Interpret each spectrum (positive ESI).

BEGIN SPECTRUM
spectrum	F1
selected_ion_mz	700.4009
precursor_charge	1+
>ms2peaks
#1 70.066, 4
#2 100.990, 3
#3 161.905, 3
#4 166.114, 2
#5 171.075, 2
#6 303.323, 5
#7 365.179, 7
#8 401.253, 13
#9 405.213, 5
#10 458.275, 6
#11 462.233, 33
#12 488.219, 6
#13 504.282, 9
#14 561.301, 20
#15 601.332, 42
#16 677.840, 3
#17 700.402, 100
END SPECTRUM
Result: Best ion formula, uncertain: C33H55N7NaO8+. Estimated probability 0.78. RT = 2.1 min.
Annotated peaks: 70.066 C4H8N+; 171.075 C5H12N2NaO3+; 303.323 C15H39N6+; 365.179 C12H25N6O7+; 561.301 C25H42N6NaO7+ loss of C8H13NO; 700.402 C33H55N7NaO8+ (precursor)

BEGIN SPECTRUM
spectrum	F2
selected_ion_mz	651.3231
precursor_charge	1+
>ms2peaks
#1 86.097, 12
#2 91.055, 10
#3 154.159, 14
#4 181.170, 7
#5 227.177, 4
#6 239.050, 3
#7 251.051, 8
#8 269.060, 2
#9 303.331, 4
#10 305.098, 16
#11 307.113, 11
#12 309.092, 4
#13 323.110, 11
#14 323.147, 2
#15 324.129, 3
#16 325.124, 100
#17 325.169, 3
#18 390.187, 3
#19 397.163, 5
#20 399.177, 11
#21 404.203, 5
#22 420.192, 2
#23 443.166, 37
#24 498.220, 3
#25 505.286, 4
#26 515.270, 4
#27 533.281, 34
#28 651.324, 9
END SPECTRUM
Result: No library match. No confident formula. Low-mass fragments fit 154.159 C10H20N+, 91.055 C7H7+, 86.097 C5H12N+. RT = 2.1 min

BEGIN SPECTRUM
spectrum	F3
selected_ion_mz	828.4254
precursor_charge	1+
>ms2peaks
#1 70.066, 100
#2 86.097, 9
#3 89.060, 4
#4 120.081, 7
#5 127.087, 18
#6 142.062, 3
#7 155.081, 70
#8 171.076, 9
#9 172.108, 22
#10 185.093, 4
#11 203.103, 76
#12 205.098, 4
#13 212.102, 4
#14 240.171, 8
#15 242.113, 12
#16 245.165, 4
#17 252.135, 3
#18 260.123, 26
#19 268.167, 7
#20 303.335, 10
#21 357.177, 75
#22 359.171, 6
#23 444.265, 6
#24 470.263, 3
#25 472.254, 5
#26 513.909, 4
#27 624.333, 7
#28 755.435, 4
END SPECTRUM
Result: Likely formula C39H57N9O11 ([M+H]+, ion C39H58N9O11+). Class: Polypeptides. Estimated probability 0.83. RT = 2.2 min.
Annotated peaks: 70.066 C4H8N+; 86.097 C5H12N+; 120.081 C8H10N+; 127.087 C6H11N2O+; 155.081 C7H11N2O2+; 171.076 C7H11N2O3+; 172.108 C7H14N3O2+; 203.103 C8H15N2O4+; 205.098 C11H13N2O2+; 240.171 C12H22N3O2+; 242.113 C10H16N3O4+; 260.123 C8H16N6O4+•; 268.167 C13H22N3O3+; 359.171 C17H27O8+; 444.265 C28H34N3O2+; 472.254 C23H38NO9+; 624.333 C23H46N9O11+

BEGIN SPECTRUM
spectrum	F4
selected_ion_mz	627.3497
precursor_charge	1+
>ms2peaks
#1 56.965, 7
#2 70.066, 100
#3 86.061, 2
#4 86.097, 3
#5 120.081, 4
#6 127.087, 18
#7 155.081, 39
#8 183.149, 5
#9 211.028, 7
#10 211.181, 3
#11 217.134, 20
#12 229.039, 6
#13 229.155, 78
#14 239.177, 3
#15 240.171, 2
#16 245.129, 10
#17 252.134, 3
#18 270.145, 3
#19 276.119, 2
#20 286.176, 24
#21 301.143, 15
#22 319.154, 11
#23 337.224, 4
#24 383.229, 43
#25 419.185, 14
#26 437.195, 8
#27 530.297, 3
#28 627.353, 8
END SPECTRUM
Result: [M+H]+ of C32H46N6O7; probably Isoleucine, L-prolyl-phenylalanyl-prolylglycyl-prolyl-, CCC(C)C(NC(=O)C1CCCN1C(=O)CNC(=O)C1CCCN1C(=O)C(Cc1ccccc1)NC(=O)C1CCCN1)C(=O)O or a near isomer. Class: Polypeptides. Estimated probability 0.73. RT = 2.2 min.
Annotated peaks: 70.066 C4H8N+; 120.081 C8H10N+; 127.087 C6H11N2O+; 155.081 C7H11N2O2+; 183.149 C10H19N2O+; 217.134 C13H17N2O+; 229.155 C11H21N2O3+; 245.129 C14H17N2O2+; 286.176 C13H24N3O4+; 301.143 C16H19N3O3+•; 319.154 C16H21N3O4+•; 383.229 C18H31N4O5+; 437.195 C22H25N6O4+ loss of C10H22O3; 627.353 C32H47N6O7+ (precursor)
Structure candidates for C32H46N6O7 [M+H]+, most likely first: Isoleucine, L-prolyl-phenylalanyl-prolylglycyl-prolyl-, CCC(C)C(NC(=O)C1CCCN1C(=O)CNC(=O)C1CCCN1C(=O)C(Cc1ccccc1)NC(=O)C1CCCN1)C(=O)O (73%); not listed (27%)

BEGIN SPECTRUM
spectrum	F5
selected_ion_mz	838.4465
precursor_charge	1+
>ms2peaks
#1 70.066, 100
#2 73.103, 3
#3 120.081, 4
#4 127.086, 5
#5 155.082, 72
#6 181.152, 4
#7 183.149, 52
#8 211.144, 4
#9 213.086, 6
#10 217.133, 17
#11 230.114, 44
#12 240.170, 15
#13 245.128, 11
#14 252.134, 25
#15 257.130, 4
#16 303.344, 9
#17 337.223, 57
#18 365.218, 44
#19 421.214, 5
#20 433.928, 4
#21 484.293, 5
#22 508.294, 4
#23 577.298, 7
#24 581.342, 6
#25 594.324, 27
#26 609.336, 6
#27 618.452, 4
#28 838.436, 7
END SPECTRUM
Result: Tentatively CCC(C)C(NC(=O)C1CCCN1C(=O)CNC(=O)C1CCCN1C(=O)C(Cc1ccccc1)NC(=O)C1CCCN1)C(=O)N1CCCC1C(=O)NC(CC(N)=O)C(=O)O or a related isomer (C41H59N9O10, [M+H]+). Class: Peptidomimetics. Estimated probability 0.51. RT = 2.2 min.
Annotated peaks: 70.066 C4H8N+; 120.081 C8H10N+; 127.086 C6H11N2O+; 155.082 C7H11N2O2+; 183.149 C10H19N2O+; 217.133 C13H17N2O+; 230.114 C9H16N3O4+; 240.170 C10H20N6O+•; 245.128 C12H15N5O+•; 252.134 C10H16N6O2+•; 337.223 C16H33O7+; 581.342 C26H45N8O7+
Structure candidates for C41H59N9O10 [M+H]+, most likely first: CCC(C)C(NC(=O)C1CCCN1C(=O)CNC(=O)C1CCCN1C(=O)C(Cc1ccccc1)NC(=O)C1CCCN1)C(=O)N1CCCC1C(=O)NC(CC(N)=O)C(=O)O (42%); CC(C)CC(NC(=O)C1CCCN1C(=O)CNC(=O)C1CCCN1C(=O)C(Cc1ccccc1)NC(=O)C1CCCN1)C(=O)N1CCCC1C(=O)NC(CC(N)=O)C(=O)O (in silico) (3%); not listed (55%)

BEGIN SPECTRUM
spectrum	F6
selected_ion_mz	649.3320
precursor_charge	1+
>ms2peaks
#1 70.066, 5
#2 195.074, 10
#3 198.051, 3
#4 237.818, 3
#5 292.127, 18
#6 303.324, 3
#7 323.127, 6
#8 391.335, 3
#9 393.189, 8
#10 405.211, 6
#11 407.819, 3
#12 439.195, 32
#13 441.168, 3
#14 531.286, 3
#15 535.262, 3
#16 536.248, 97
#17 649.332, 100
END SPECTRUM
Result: Tentatively Isoleucine, L-prolyl-phenylalanyl-prolylglycyl-prolyl-, CCC(C)C(NC(=O)C1CCCN1C(=O)CNC(=O)C1CCCN1C(=O)C(Cc1ccccc1)NC(=O)C1CCCN1)C(=O)O or a related isomer (C32H46N6O7, [M+Na]+). Class: Polypeptides. Estimated probability 0.69. RT = 2.2 min.
Annotated peaks: 70.066 C4H8N+; 195.074 C7H12N2NaO3+; 439.195 C18H27N6O7+; 536.248 C26H35N5NaO6+ loss of C6H11NO; 649.332 C32H46N6NaO7+ (precursor)
Structure candidates for C32H46N6O7 [M+Na]+, most likely first: Isoleucine, L-prolyl-phenylalanyl-prolylglycyl-prolyl-, CCC(C)C(NC(=O)C1CCCN1C(=O)CNC(=O)C1CCCN1C(=O)C(Cc1ccccc1)NC(=O)C1CCCN1)C(=O)O (69%); CC(C)CC(NC(=O)C1CCCN1C(=O)CNC(=O)C1CCCN1C(=O)C(Cc1ccccc1)NC(=O)C1CCCN1)C(=O)O (in silico) (3%); not listed (28%)

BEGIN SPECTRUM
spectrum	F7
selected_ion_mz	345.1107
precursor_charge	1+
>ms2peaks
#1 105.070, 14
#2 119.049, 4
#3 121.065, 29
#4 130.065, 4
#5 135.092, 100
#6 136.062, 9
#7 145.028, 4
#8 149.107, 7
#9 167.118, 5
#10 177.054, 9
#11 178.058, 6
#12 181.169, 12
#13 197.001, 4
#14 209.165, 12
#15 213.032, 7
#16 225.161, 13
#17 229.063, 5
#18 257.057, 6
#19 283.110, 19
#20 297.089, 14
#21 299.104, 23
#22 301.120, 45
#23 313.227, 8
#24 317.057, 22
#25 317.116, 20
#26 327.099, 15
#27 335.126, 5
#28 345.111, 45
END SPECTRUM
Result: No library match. No confident formula. Losses from the precursor: CO to 317.116. Low-mass fragments fit 167.118 C9H15N2O+, 149.107 C9H13N2+, 136.062 C5H6N5+, 135.092 C8H11N2+, 121.065 C8H9O+, 105.070 C8H9+. RT = 2.2 min

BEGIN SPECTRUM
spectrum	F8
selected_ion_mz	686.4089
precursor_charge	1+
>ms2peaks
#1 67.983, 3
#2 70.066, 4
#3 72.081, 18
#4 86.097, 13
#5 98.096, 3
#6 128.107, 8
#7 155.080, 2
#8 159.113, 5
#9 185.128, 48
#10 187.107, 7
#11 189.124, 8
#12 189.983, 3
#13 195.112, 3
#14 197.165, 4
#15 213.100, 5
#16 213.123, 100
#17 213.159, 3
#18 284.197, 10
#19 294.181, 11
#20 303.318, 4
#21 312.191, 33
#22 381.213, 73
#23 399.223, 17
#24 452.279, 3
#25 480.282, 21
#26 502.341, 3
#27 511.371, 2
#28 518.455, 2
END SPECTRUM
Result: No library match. No confident formula. Low-mass fragments fit 128.107 C7H14NO+, 86.097 C5H12N+, 72.081 C4H10N+. RT = 2.2 min

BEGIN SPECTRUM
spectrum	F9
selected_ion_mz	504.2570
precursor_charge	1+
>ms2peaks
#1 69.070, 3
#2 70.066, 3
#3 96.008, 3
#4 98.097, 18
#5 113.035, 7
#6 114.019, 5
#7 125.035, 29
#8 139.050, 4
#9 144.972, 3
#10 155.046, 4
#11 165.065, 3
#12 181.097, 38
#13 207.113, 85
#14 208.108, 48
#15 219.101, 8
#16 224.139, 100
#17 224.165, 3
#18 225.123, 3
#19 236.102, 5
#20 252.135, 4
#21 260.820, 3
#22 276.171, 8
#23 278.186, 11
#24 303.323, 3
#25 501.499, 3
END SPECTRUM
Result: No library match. No confident formula. Low-mass fragments fit 125.035 C5H5N2O2+, 113.035 C4H5N2O2+, 98.097 C6H12N+. RT = 2.2 min

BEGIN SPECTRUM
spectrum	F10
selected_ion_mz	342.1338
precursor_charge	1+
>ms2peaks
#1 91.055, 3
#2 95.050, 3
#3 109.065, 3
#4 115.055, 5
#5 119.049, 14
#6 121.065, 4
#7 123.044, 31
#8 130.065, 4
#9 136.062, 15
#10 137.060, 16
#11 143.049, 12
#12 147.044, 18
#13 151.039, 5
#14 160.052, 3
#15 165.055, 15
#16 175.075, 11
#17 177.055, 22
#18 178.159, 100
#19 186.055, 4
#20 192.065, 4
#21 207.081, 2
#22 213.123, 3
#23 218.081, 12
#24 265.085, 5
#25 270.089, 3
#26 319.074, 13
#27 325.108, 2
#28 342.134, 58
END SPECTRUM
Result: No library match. Tentative formulas, best first: C19H20NO5+, score 0.81. Assuming C19H20NO5+: main product ions: 218.081 C12H12NO3+, 192.065 C10H10NO3+, 186.055 C11H8NO2+, 177.055 C10H9O3+, 175.075 C11H11O2+, 165.055 C9H9O3+, 151.039 C8H7O3+, 147.044 C9H7O2+, 143.049 C10H7O+, 137.060 C8H9O2+, 130.065 C9H8N+, 123.044 C7H7O2+, 121.065 C8H9O+, 119.049 C8H7O+, 115.055 C9H7+. RT = 2.2 min

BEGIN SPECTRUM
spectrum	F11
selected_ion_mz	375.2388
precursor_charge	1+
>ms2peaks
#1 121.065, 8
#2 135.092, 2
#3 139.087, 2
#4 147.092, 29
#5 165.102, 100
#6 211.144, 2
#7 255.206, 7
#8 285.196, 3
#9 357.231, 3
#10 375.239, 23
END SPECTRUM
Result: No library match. Tentative formulas, best first: C20H31N4O3+, score 0.87. Top candidate: [M+H]+ of C20H30N4O3. Assuming C20H31N4O3+: peaks explained: 255.206 C14H27N2O2+, 165.102 C9H13N2O+, 147.092 C9H11N2+, 121.065 C8H9O+. RT = 2.2 min

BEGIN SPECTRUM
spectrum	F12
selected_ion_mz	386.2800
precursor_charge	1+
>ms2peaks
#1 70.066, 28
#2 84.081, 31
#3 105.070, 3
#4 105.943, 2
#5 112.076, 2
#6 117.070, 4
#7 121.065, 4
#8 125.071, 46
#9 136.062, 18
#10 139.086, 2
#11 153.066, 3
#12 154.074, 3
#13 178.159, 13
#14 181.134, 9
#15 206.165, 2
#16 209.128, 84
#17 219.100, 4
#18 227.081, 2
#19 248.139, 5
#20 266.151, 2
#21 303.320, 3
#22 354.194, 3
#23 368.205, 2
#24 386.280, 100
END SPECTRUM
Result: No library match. Tentative formulas, best first: C23H36N3O2+, score 0.52. Top candidate: [M+H]+ of C23H35N3O2. Assuming C23H36N3O2+: fragment formulas: 248.139 C13H18N3O2+, 209.128 C11H17N2O2+, 181.134 C10H17N2O+, 178.159 C12H20N+, 153.066 C7H9N2O2+, 125.071 C6H9N2O+, 121.065 C8H9O+, 117.070 C9H9+, 84.081 C5H10N+, 70.066 C4H8N+. RT = 2.2 min

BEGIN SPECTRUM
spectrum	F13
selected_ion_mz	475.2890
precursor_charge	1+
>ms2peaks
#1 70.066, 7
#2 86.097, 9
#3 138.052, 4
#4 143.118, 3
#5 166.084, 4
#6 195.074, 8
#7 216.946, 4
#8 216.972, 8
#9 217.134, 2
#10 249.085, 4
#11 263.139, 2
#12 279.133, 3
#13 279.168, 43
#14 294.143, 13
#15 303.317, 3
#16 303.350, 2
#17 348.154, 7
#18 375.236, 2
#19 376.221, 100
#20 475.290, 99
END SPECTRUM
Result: Likely formula C23H40N4O5 ([M+Na]+, ion C23H40N4NaO5+). Estimated probability 0.86. RT = 2.3 min.
Annotated peaks: 70.066 C4H8N+; 86.097 C5H12N+; 249.085 C10H14N2NaO4+; 279.168 C10H23N4O5+ loss of C13H17Na; 294.143 C12H21N3NaO4+ loss of C11H19NO; 348.154 C15H23N3NaO5+ loss of C8H17N; 376.221 C18H31N3NaO4+ loss of C5H9NO; 475.290 C23H40N4NaO5+ (precursor)

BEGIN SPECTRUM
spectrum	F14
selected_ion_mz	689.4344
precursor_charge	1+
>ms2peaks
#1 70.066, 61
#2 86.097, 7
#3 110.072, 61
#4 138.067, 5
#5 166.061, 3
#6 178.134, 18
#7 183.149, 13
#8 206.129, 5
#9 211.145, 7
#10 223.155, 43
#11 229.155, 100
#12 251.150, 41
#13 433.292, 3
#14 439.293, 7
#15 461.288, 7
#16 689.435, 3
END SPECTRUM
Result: Tentatively CC(C)CC(NC(=O)C1CCCN1C(=O)C(CC(C)C)NC(=O)C1CCCN1C(=O)C(CC(C)C)NC(=O)C(N)Cc1cnc[nH]1)C(=O)O or a related isomer (C34H56N8O7, [M+H]+). Estimated probability 0.51. RT = 2.3 min.
Annotated peaks: 70.066 C4H8N+; 86.097 C5H12N+; 110.072 C5H8N3+; 138.067 C6H8N3O+; 178.134 C10H16N3+; 183.149 C10H19N2O+; 206.129 C11H16N3O+; 211.145 C11H19N2O2+; 229.155 C11H21N2O3+; 439.293 C22H39N4O5+; 461.288 C23H37N6O4+; 689.435 C34H57N8O7+ (precursor)
Structure candidates for C34H56N8O7 [M+H]+, most likely first: CC(C)CC(NC(=O)C1CCCN1C(=O)C(CC(C)C)NC(=O)C1CCCN1C(=O)C(CC(C)C)NC(=O)C(N)Cc1cnc[nH]1)C(=O)O (31%); CC(C)CC(N)C(=O)NC(Cc1cnc[nH]1)C(=O)NC(CC(C)C)C(=O)N1CCCC1C(=O)NC(CC(C)C)C(=O)N1CCCC1C(=O)O (4%); not listed (65%)

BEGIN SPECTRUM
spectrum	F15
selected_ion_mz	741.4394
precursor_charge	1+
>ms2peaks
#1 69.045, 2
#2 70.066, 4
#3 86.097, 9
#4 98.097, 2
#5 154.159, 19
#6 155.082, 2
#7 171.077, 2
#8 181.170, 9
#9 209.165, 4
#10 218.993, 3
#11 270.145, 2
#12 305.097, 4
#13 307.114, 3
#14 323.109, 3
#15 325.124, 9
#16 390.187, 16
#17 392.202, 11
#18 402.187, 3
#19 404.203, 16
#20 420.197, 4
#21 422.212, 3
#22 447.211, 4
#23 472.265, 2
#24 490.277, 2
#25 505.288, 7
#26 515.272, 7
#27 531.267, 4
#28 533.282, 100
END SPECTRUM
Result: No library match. No confident formula. Low-mass fragments fit 154.159 C10H20N+, 86.097 C5H12N+. RT = 2.3 min

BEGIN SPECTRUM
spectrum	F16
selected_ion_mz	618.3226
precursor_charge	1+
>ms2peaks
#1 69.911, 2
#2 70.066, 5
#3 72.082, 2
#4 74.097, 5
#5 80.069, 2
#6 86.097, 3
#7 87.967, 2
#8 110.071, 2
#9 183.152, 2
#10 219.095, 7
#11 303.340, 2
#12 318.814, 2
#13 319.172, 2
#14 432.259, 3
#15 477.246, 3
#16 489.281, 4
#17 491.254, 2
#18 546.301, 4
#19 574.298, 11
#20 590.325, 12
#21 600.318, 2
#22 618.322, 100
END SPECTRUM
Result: Best ion formula, uncertain: C27H45N7NaO8+. This ion alone may not settle the call. Estimated probability 0.65. RT = 2.3 min.
Annotated peaks: 70.066 C4H8N+; 72.082 C4H10N+; 74.097 C4H12N+; 86.097 C5H12N+; 110.071 C5H8N3+; 489.281 C22H38N6NaO5+ loss of C5H7NO3; 546.301 C24H41N7NaO6+ loss of C3H4O2; 574.298 C25H41N7NaO7+ loss of C2H4O; 618.322 C27H45N7NaO8+ (precursor)

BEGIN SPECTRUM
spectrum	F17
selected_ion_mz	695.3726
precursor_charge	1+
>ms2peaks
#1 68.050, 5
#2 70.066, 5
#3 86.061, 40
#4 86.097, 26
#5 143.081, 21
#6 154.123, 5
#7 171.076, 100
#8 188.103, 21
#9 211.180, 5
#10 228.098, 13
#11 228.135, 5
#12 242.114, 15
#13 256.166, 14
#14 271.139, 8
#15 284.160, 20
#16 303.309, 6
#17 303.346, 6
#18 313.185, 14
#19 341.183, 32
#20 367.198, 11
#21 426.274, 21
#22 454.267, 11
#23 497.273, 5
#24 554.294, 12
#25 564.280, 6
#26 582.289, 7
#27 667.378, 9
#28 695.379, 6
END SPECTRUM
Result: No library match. No confident formula. Low-mass fragments fit 171.076 C7H11N2O3+, 154.123 C9H16NO+, 143.081 C6H11N2O2+, 86.097 C5H12N+, 86.061 C4H8NO+, 70.066 C4H8N+. RT = 2.4 min

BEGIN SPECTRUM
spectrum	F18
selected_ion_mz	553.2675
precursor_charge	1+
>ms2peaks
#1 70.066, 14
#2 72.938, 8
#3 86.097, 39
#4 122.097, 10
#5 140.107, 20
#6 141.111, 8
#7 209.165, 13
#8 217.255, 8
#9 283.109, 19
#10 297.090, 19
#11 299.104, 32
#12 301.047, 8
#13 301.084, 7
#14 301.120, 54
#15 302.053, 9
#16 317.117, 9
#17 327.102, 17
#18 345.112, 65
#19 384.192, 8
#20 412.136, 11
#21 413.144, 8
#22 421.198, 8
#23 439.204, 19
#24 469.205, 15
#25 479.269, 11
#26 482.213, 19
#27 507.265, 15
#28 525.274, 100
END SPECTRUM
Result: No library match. No confident formula. Losses from the precursor: CO to 525.274, C2H2O3 to 479.269. Low-mass fragments fit 122.097 C8H12N+, 86.097 C5H12N+. RT = 2.4 min

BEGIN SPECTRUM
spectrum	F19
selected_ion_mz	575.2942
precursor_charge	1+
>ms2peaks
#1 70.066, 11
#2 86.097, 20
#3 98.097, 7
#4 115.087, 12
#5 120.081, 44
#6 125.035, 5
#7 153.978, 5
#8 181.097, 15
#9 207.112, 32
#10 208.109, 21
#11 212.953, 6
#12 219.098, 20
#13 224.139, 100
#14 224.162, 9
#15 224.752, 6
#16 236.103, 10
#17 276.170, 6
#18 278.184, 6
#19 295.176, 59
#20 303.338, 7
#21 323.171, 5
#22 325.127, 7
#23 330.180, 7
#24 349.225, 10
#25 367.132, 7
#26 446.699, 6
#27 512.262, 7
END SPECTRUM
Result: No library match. No confident formula. Low-mass fragments fit 125.035 C5H5N2O2+, 120.081 C8H10N+, 115.087 C5H11N2O+, 98.097 C6H12N+, 86.097 C5H12N+, 70.066 C4H8N+. RT = 2.4 min

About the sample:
Organism or sample type: Staphylococcus
Instrument: Q Exactive HF
Preparation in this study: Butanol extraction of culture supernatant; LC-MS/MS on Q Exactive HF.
Medium: BHI
Data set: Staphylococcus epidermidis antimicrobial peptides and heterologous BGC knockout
